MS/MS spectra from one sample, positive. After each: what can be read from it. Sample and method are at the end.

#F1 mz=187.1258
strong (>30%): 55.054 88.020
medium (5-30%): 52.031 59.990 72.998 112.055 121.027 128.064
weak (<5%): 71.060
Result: Likely formula C9H18N2S ([M+H]+, ion C9H19N2S+). Retention 2.6 min.
Candidates for C9H18N2S [M+H]+, with the chance of each: 23% 3-cyclohexyl-1,1-dimethylthiourea, CN(C)C(=S)NC1CCCCC1; 77% other
Peak formulas, by exact mass: m/z 55.054 C4H7+; m/z 59.990 CH2NS+; m/z 71.060 C3H7N2+; m/z 88.020 C3H6NS+

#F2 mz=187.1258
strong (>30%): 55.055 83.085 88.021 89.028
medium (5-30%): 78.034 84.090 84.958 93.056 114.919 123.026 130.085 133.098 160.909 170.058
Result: Likely formula C9H18N2S ([M+H]+, ion C9H19N2S+). This scan alone may not settle the call. Retention 2.6 min.
Candidates for C9H18N2S [M+H]+, with the chance of each: 19% 3-cyclohexyl-1,1-dimethylthiourea, CN(C)C(=S)NC1CCCCC1; 81% other
Peak formulas, by exact mass: m/z 55.055 C4H7+; m/z 78.034 C5H4N+; m/z 83.085 C6H11+; m/z 88.021 C3H6NS+

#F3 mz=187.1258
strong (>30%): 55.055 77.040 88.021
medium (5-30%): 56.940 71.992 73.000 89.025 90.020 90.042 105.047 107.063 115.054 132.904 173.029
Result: Likely formula C9H18N2S ([M+H]+, ion C9H19N2S+). This scan alone may not settle the call. Retention 2.6 min.
Candidates for C9H18N2S [M+H]+, with the chance of each: 19% 3-cyclohexyl-1,1-dimethylthiourea, CN(C)C(=S)NC1CCCCC1; 81% other
Peak formulas, by exact mass: m/z 55.055 C4H7+; m/z 77.040 C6H5+; m/z 88.021 C3H6NS+; m/z 105.047 C3H9N2S+; m/z 107.063 C3H11N2S+

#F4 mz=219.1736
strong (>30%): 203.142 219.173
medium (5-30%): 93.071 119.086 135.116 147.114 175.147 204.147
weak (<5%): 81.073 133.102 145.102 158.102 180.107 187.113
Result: Likely formula C15H22O ([M+H]+, ion C15H23O+). Retention 2.7 min.
Candidates for C15H22O [M+H]+, with the chance of each: 30% 3,5-Di-tert-butylbenzaldehyde, CC(C)(C)c1cc(C=O)cc(C(C)(C)C)c1; 70% other
Peak formulas, by exact mass: m/z 93.071 C7H9+; m/z 119.086 C9H11+; m/z 133.102 C10H13+; m/z 135.116 C10H15+; m/z 145.102 C11H13+; m/z 175.147 C13H19+; m/z 203.142 C14H19O+; m/z 219.173 C15H23O+ (precursor)

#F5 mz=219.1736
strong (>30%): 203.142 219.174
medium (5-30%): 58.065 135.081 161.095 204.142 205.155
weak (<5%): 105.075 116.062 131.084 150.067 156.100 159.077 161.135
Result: Likely formula C15H22O ([M+H]+, ion C15H23O+). Retention 2.8 min.
Peak formulas, by exact mass: m/z 131.084 C10H11+; m/z 135.081 C9H11O+; m/z 161.095 C11H13O+; m/z 203.142 C14H19O+; m/z 219.174 C15H23O+ (precursor)

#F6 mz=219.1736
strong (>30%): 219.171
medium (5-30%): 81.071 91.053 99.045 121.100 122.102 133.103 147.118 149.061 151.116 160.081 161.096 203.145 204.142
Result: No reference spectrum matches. Formula: undetermined. By mass alone: 81.071 C6H9+. Retention 2.8 min.

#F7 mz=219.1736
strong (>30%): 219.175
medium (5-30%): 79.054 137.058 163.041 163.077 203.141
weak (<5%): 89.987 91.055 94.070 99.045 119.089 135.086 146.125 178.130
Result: Best ion formula, uncertain: C15H23O+. Retention 2.8 min.

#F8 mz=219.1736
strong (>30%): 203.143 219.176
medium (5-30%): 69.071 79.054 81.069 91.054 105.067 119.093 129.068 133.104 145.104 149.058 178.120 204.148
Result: Best ion formula, uncertain: C15H23O+. Retention 2.8 min.
Peak formulas, by exact mass: m/z 69.071 C5H9+; m/z 79.054 C6H7+; m/z 81.069 C6H9+; m/z 91.054 C7H7+; m/z 203.143 C14H19O+; m/z 219.176 C15H23O+ (precursor)

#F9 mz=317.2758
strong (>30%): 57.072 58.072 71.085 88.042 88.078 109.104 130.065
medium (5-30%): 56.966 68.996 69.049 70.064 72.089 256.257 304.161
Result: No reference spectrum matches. Formula: undetermined. By mass alone: 71.085 C5H11+, 70.064 C4H8N+. Commonly read as 70.064 (proline immonium), though other structures fit. Retention 2.9 min.

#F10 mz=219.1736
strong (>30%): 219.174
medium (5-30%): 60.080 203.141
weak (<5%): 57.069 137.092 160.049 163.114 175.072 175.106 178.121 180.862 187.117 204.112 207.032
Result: Best ion formula, uncertain: C15H23O+. Retention 2.9 min.

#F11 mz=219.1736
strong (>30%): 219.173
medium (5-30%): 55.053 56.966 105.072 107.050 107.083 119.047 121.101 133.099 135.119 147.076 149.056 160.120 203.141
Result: The ion is C15H23O+. Retention 2.9 min.

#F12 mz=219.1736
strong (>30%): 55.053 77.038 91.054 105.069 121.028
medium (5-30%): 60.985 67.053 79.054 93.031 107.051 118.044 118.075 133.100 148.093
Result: The ion is C15H23O+. Some main peaks are unassigned, so the spectrum may be mixed. Retention 2.9 min.

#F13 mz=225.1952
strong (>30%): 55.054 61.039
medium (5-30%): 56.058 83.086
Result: Likely Dicyclohexylurea, O=C(NC1CCCCC1)NC1CCCCC1 (C13H24N2O, [M+H]+). Likely class: Organic carbonic acids and derivatives. Retention 3.0 min.
Candidates for C13H24N2O [M+H]+, with the chance of each: 87% Dicyclohexylurea, O=C(NC1CCCCC1)NC1CCCCC1; 13% other
Peak formulas, by exact mass: m/z 55.054 C4H7+; m/z 83.086 C6H11+ from *C1CCCCC1

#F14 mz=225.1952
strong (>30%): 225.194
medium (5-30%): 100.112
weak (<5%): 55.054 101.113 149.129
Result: Likely Dicyclohexylurea, O=C(NC1CCCCC1)NC1CCCCC1 (C13H24N2O, [M+H]+). Retention 3.0 min.
Candidates for C13H24N2O [M+H]+, with the chance of each: 90% Dicyclohexylurea, O=C(NC1CCCCC1)NC1CCCCC1; 10% other
Peak formulas, by exact mass: m/z 55.054 C4H7+; m/z 100.112 C6H14N+ from *NC1CCCCC1; m/z 225.194 C13H25N2O+ (precursor)

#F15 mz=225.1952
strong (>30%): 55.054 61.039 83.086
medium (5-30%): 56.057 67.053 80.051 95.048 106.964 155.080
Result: Likely Dicyclohexylurea, O=C(NC1CCCCC1)NC1CCCCC1 (C13H24N2O, [M+H]+). Likely class: Organic carbonic acids and derivatives. Retention 3.0 min.
Candidates for C13H24N2O [M+H]+, with the chance of each: 85% Dicyclohexylurea, O=C(NC1CCCCC1)NC1CCCCC1; 15% other
Peak formulas, by exact mass: m/z 55.054 C4H7+; m/z 67.053 C5H7+; m/z 83.086 C6H11+ from *C1CCCCC1; m/z 95.048 C6H7O+

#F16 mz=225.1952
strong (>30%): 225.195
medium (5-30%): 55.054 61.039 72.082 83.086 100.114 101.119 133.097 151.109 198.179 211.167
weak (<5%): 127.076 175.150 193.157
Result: [M+H]+ of C13H24N2O; probably Dicyclohexylurea, O=C(NC1CCCCC1)NC1CCCCC1 or a near isomer. Retention 3.0 min.

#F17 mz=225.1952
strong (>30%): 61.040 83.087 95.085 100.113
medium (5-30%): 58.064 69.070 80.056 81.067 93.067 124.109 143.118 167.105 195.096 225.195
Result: Tentatively Dicyclohexylurea, O=C(NC1CCCCC1)NC1CCCCC1 (C13H24N2O, [M+H]+). Retention 3.0 min.
Candidates for C13H24N2O [M+H]+, with the chance of each: 58% Dicyclohexylurea, O=C(NC1CCCCC1)NC1CCCCC1; 42% other
Peak formulas, by exact mass: m/z 58.064 C3H8N+; m/z 69.070 C5H9+; m/z 83.087 C6H11+; m/z 95.085 C7H11+; m/z 100.113 C6H14N+; m/z 143.118 C7H15N2O+; m/z 225.195 C13H25N2O+ (precursor)

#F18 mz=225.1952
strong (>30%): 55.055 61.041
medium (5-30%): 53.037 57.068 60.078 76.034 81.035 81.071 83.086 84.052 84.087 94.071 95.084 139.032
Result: Tentatively Dicyclohexylurea, O=C(NC1CCCCC1)NC1CCCCC1 or a related isomer (C13H24N2O, [M+H]+). Retention 3.1 min.
Candidates for C13H24N2O [M+H]+, with the chance of each: 39% Dicyclohexylurea, O=C(NC1CCCCC1)NC1CCCCC1; 61% other
Peak formulas, by exact mass: m/z 53.037 C4H5+; m/z 55.055 C4H7+; m/z 57.068 C4H9+; m/z 81.035 C5H5O+; m/z 81.071 C6H9+; m/z 83.086 C6H11+; m/z 95.084 C7H11+

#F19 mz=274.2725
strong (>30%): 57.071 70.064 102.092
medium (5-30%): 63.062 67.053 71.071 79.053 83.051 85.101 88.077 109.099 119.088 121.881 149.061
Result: The ion is C16H36NO2+. Retention 3.1 min.
Candidates, with the chance of each: 30% Palmitic acid, CCCCCCCCCCCCCCCC(=O)O as [M+NH4]+; 24% Lauryldiethanolamine, CCCCCCCCCCCCN(CCO)CCO as [M+H]+; 46% other
Peak formulas, by exact mass: m/z 57.071 C4H9+; m/z 67.053 C5H7+; m/z 70.064 C4H8N+; m/z 79.053 C6H7+; m/z 85.101 C6H13+; m/z 88.077 C4H10NO+; m/z 102.092 C5H12NO+

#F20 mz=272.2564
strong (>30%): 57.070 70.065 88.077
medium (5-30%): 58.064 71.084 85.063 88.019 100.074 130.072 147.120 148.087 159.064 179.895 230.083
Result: Likely formula C16H33NO2 ([M+H]+, ion C16H34NO2+). This scan alone may not settle the call. Retention 3.1 min.
Candidates for C16H33NO2 [M+H]+, with the chance of each: 10% delmopinol, CCCC(CCC)CCCC1COCCN1CCO; 5% CCCC1CCC(CCCN(CCO)CCO)CC1; 85% other
Peak formulas, by exact mass: m/z 57.070 C4H9+; m/z 58.064 C3H8N+; m/z 70.065 C4H8N+; m/z 71.084 C5H11+; m/z 88.077 C4H10NO+; m/z 100.074 C5H10NO+

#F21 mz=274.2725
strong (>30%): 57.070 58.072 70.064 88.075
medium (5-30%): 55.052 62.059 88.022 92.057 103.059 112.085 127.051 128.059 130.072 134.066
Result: Likely formula C16H35NO2 ([M+H]+, ion C16H36NO2+). Some main peaks are unassigned, so the spectrum may be mixed. Retention 3.2 min.

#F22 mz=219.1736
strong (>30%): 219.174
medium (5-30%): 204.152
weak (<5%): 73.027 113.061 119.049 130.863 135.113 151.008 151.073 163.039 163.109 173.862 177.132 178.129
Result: The ion is C15H23O+. This scan alone may not settle the call. Retention 3.2 min.

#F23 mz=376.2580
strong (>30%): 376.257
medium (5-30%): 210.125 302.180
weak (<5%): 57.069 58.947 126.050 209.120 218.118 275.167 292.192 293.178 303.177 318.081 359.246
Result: The ion is C21H34N3O3+. This scan alone may not settle the call. Retention 3.3 min.

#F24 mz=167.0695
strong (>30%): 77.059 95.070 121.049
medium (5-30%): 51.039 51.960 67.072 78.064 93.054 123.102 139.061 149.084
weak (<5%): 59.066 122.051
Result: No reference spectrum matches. Formula: undetermined. By mass alone: 93.054 C3H9O3+. Retention 3.3 min.

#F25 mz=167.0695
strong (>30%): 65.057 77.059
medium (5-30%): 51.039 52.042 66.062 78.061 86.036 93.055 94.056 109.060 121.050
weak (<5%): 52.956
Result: Best ion formula, uncertain: C9H11O3+. Retention 3.3 min.

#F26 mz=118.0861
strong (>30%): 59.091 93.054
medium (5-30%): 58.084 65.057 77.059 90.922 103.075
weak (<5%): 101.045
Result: Best ion formula, uncertain: C5H12NO2+. Retention 3.3 min.

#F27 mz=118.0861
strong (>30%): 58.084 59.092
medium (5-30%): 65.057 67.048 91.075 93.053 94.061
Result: Best ion formula, uncertain: C5H12NO2+. Some main peaks are unassigned, so the spectrum may be mixed. Retention 3.3 min.

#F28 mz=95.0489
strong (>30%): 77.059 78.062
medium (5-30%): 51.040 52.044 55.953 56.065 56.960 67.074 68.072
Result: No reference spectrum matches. Formula: undetermined. Losses from the precursor: HNCO to 52.044. Retention 3.4 min.

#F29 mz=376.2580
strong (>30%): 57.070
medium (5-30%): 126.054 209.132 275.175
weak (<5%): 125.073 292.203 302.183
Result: Likely CC(C)(C)C(=O)Nc1cc(NC(=O)C(C)(C)C)cc(NC(=O)C(C)(C)C)c1 (C21H33N3O3, [M+H]+). Likely class: Benzene and substituted derivatives. Retention 3.4 min.
Candidates for C21H33N3O3 [M+H]+, with the chance of each: 71% CC(C)(C)C(=O)Nc1cc(NC(=O)C(C)(C)C)cc(NC(=O)C(C)(C)C)c1; 29% other
Peak formulas, by exact mass: m/z 57.070 C4H9+ from *C(C)(C)C; m/z 126.054 C6H8NO2+; m/z 275.175 C16H23N2O2+ from *c1cc(NC(=O)C(C)(C)C)cc(NC(=O)C(C)(C)C)c1; m/z 302.183 C17H24N3O2+

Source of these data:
Instrument: 6545 Quadrupole Time-of-Flight (Agilent)
Preparation in this study: Fungi grown on solid agar plates, extracted with EtOAc, analysed by LC-MS on an Agilent 6545 Q-TOF in positive mode.
Sample: run type: medium control
Project: CMB-F115 Scopulariopsis Lipodepsipeptides
